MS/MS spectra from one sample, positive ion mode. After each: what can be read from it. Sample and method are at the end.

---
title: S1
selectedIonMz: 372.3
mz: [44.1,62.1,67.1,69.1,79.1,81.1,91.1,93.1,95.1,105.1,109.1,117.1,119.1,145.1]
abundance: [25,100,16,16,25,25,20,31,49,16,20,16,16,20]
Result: Ion formula probably C21H42NO4+. The call may need more than this one scan. RT = 0.6 min

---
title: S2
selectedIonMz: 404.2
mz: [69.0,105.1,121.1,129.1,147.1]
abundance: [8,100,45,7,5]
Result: Ion formula probably C19H34NO8+. The call may need more than this one scan. RT = 0.6 min

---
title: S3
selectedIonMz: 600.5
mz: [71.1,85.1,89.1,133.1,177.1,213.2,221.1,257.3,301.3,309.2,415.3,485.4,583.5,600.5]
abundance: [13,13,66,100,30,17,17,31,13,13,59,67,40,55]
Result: Ion formula probably C38H66NO4+. The call may need more than this one scan. RT = 0.7 min

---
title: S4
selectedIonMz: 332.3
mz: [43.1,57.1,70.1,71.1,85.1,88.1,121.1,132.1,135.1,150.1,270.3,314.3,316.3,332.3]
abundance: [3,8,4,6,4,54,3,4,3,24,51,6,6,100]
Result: Ion formula probably C23H42N+. The call may need more than this one scan. RT = 0.7 min

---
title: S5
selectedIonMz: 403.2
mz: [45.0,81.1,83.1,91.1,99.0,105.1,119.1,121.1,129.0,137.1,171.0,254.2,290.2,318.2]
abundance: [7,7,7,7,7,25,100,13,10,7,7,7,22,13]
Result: Ion formula probably C26H27O4+. RT = 0.7 min

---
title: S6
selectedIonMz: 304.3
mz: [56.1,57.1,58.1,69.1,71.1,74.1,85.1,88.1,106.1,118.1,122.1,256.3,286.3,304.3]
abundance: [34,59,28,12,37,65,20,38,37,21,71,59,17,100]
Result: Ion formula probably C21H38N+. The call may need more than this one scan. RT = 0.8 min

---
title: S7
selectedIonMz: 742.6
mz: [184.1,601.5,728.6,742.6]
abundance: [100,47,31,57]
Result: Ion formula probably C42H81NO7P+. The call may need more than this one scan. RT = 0.8 min

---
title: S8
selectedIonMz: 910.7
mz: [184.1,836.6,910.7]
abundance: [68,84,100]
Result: Ion formula probably C53H94NNaO7P+. Another ion of the same compound would help confirm this. RT = 0.8 min

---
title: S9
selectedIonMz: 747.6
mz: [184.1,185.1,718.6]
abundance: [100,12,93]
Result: Tentatively the lipid SM 37:0;O2 (C42H87N2O6P, [M+H]+). RT = 0.9 min

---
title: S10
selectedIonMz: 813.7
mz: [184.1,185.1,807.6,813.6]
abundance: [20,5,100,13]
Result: Ion formula probably C47H92N2O6P+. The selected precursor is its M+2 isotope peak. RT = 0.9 min

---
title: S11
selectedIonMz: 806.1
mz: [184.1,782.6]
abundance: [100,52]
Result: Likely Nc1cc(S(=O)(=O)O)cc2cc(S(=O)(=O)O)c(N=Nc3ccc(Nc4ccc(N=Nc5ccc(Nc6ccccc6)cc5O)cc4)c(S(=O)(=O)O)c3)c(O)c12 (C34H27N7O11S3, [M+H]+). RT = 0.9 min.
Structure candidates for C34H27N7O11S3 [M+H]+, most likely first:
Nc1cc(S(=O)(=O)O)cc2cc(S(=O)(=O)O)c(N=Nc3ccc(Nc4ccc(N=Nc5ccc(Nc6ccccc6)cc5O)cc4)c(S(=O)(=O)O)c3)c(O)c12: 0.71
other: 0.29

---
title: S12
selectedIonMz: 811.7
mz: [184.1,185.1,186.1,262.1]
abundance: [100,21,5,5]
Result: Ion formula probably C47H92N2O6P+. RT = 0.9 min

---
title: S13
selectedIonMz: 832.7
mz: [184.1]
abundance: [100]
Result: Ion formula probably C47H95NO8P+. RT = 1.1 min

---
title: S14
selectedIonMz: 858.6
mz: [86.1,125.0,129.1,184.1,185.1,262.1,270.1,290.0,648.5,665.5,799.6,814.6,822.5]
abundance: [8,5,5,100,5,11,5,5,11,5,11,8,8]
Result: Ion formula probably C46H85NO11P+. A better scan would help confirm this. RT = 1.3 min

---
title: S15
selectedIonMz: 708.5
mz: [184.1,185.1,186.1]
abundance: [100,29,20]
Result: Ion formula probably C39H67NO8P+. RT = 1.8 min

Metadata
Species: Homo sapiens
MS platform: ABI Sciex 6600 TripleTOF
Sample metadata: strain: MCF-7; material: breast cancer cells; genotype: wild type; chromatography: Reversed phase; ACQUITY UPLC BEH Amide (100 x 2.1mm,1.7um)
Title: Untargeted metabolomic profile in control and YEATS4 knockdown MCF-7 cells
